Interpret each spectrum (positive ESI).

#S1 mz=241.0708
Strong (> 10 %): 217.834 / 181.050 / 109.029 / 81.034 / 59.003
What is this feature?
The ion is C11H13O6+. A better scan would help confirm this. Estimated probability 0.96. The spectrum may be mixed. Eluted at 9 s. CE 40.

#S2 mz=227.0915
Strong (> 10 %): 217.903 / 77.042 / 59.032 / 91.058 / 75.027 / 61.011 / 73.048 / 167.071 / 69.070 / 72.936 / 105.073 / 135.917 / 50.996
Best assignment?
Tentative composition C11H15O5+. Another ion of the same compound would help confirm this. Much of the strong signal is not assigned to this ion. The spectrum may be mixed. Eluted at 9 s. CE 40.

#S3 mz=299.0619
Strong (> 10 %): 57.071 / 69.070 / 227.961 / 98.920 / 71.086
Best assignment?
Fragments: 69.070 C5H9+, 57.071 C4H9+. Tentative composition C12H16N2O3PS+. Estimated probability 0.54. The spectrum may be mixed. Eluted at 10 s. CE 40.

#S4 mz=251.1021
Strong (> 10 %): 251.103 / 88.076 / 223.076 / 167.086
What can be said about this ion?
Tentative composition C12H15N2O4+. Another ion of the same compound would help confirm this. Estimated probability 0.72. The spectrum may be mixed. Eluted at 12 s. CE 40.

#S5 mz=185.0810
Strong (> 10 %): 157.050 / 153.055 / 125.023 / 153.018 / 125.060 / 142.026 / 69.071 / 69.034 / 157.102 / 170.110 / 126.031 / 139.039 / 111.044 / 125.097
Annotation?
Fragments: 157.050 C7H9O4+, 153.055 C8H9O3+, 125.060 C7H9O2+, 125.023 C6H5O3+, 69.071 C5H9+, 69.034 C4H5O+. Ion C9H13O4+, likely [M+H]+ of C9H12O4; structure open. Estimated probability 0.80. The spectrum may be mixed. Eluted at 13 s. CE 40.

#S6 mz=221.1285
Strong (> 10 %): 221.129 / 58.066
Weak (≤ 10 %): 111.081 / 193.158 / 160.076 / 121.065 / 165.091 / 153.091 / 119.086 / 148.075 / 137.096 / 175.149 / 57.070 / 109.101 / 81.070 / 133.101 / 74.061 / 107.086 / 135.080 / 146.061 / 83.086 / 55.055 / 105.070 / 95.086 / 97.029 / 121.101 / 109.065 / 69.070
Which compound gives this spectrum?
Peaks explained: 160.076 C10H10NO+, 111.081 C7H11O+, 58.066 C3H8N+. Ion C12H17N2O2+, likely [M+H]+ of C12H16N2O2; structure open. Estimated probability 0.88. Eluted at 13 s. CE 40.
Structure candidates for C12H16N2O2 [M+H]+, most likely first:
O=c1cccc2n1CC1CC2CN(CO)C1, p=43%
C[N+]1([O-])CC2CC(C1)c1cccc(=O)n1C2, p=4%
none of these, p=53%

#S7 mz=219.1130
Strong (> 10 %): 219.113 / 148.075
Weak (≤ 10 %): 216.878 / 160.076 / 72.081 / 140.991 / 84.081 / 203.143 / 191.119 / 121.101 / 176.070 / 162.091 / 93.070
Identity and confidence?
Tentatively N-Formylcytisine, O=CN1CC2CC(C1)c1cccc(=O)n1C2 (C12H14N2O2, [M+H]+). Estimated probability 0.53. Eluted at 14 s. CE 40.
Structure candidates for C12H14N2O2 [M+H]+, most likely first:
N-Formylcytisine, O=CN1CC2CC(C1)c1cccc(=O)n1C2, p=53%
O=CN1CC2Cc3cccc(=O)n3C(C2)C1, p=4%
none of these, p=43%

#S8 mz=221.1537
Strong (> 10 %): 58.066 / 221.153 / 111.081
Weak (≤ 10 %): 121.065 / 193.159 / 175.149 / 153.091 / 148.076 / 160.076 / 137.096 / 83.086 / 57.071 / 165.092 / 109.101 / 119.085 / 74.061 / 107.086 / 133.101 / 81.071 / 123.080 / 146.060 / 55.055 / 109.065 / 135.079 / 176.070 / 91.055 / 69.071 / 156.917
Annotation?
Tentative composition C14H21O2+. The spectrum may be mixed. Eluted at 14 s. CE 40.

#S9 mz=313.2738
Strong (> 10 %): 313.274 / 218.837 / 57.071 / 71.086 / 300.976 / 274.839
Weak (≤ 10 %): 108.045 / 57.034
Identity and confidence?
Fragment formulas: 71.086 C5H11+, 57.071 C4H9+, 57.034 C3H5O+. Tentative composition C19H37O3+. Eluted at 15 s. CE 40.

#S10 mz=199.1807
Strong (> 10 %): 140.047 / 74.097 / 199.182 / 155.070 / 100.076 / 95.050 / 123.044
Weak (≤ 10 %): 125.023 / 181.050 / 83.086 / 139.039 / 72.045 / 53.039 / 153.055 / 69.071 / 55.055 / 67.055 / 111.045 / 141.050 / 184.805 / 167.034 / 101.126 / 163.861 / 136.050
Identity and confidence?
Ion C11H23N2O+, likely [M+H]+ of C11H22N2O; structure open. Much of the strong signal is not assigned to this ion. The spectrum may be mixed. Eluted at 15 s. CE 40.

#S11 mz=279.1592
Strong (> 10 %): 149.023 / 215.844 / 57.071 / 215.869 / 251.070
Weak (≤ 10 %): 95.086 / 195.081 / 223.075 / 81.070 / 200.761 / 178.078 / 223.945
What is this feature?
Ion C16H23O4+, likely [M+H]+ of C16H22O4; structure open. Likely class: Benzene and substituted derivatives. Estimated probability 0.87. Eluted at 15 s. CE 40.
Structure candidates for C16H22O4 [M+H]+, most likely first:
Dibutyl phthalate, CCCCOC(=O)c1ccccc1C(=O)OCCCC, p=39%
Diisobutyl phthalate, CC(C)COC(=O)c1ccccc1C(=O)OCC(C)C, p=7%
MEHP, CCCCC(CC)COC(=O)c1ccccc1C(=O)O, p=4%
none of these, p=50%

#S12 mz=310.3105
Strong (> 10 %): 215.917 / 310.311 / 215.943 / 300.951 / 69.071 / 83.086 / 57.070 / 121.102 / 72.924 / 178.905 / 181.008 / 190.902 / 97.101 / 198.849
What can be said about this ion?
The ion is C20H40NO+. A better scan would help confirm this. Much of the strong signal is not assigned to this ion. Eluted at 15 s. CE 40.

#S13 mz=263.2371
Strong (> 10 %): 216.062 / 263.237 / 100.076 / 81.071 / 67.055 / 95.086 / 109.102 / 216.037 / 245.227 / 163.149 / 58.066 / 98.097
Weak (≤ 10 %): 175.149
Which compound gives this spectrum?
Assigned ions: 245.227 C18H29+, 163.149 C12H19+, 109.102 C8H13+, 95.086 C7H11+, 81.071 C6H9+, 67.055 C5H7+. Tentative composition C18H31O+. The spectrum may be mixed. Eluted at 15 s. CE 40.

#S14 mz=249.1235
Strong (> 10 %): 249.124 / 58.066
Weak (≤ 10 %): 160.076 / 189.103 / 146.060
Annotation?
Ion C13H17N2O3+, likely [M+H]+ of C13H16N2O3; structure open. A better scan would help confirm this. Estimated probability 0.77. The spectrum may be mixed. Eluted at 16 s. CE 40.
Structure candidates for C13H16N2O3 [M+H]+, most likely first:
O=C(CO)N1CC2CC(C1)c1cccc(=O)n1C2, p=12%
O=C(O)CN1CC2CC(C1)c1cccc(=O)n1C2, p=6%
O=COCN1CC2CC(C1)c1cccc(=O)n1C2, p=3%
CC(NCCc1c[nH]c2ccc(O)cc12)C(=O)O, p=3%
none of these, p=76%

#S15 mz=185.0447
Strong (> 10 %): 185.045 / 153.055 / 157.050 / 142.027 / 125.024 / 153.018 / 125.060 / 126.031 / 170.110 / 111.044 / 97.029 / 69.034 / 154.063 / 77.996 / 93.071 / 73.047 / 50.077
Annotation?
Ion C8H9O5+, likely [M+H]+ of C8H8O5; structure open. Estimated probability 0.84. The spectrum may be mixed. Eluted at 16 s. CE 40.
Structure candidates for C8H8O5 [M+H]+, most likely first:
2-hydroxy-3,5-dimethoxycyclohexa-2,5-diene-1,4-dione, COC1=CC(=O)C(O)=C(OC)C1=O, p=36%
COC1=C(C)C(=O)C(O)=C(O)C1=O, p=6%
Spinulosin, COC1=C(O)C(=O)C(C)=C(O)C1=O, p=4%
none of these, p=54%

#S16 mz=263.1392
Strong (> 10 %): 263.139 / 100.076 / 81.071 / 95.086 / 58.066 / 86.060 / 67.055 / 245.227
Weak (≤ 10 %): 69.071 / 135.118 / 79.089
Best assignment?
Ion C14H19N2O3+, likely [M+H]+ of C14H18N2O3; structure open. A better scan would help confirm this. Estimated probability 0.72. The spectrum may be mixed. Eluted at 16 s. CE 40.

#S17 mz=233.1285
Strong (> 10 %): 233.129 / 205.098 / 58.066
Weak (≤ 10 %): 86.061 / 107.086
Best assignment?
Tentative composition C13H17N2O2+. Estimated probability 0.65. The spectrum may be mixed. Eluted at 16 s. CE 40.

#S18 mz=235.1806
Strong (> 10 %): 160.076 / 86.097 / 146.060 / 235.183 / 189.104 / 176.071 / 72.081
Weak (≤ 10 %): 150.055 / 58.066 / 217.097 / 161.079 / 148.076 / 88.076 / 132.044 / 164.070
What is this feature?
Peaks explained: 86.097 C5H12N+, 72.081 C4H10N+. Tentative composition C14H23N2O+. The spectrum may be mixed. Eluted at 16 s. CE 40.

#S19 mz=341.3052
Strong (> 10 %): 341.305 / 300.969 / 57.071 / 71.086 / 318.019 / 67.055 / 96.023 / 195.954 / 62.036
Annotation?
Tentative composition C21H41O3+. Eluted at 16 s. CE 40.

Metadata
Sample origin: Triticum aestivum
Mass spectrometer: Thermo Q Exactive HF-X Orbitrap
Extract: 80% methanol
Material: grain
Method: positive polarity, C18
Strain: Zhengmai 7698
Run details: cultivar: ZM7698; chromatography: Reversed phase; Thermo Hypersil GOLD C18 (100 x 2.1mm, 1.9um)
Data set: Comparative untargeted metabolomics analysis the wheat grains in cultivars zhengmai 7698 and zhoumai 22
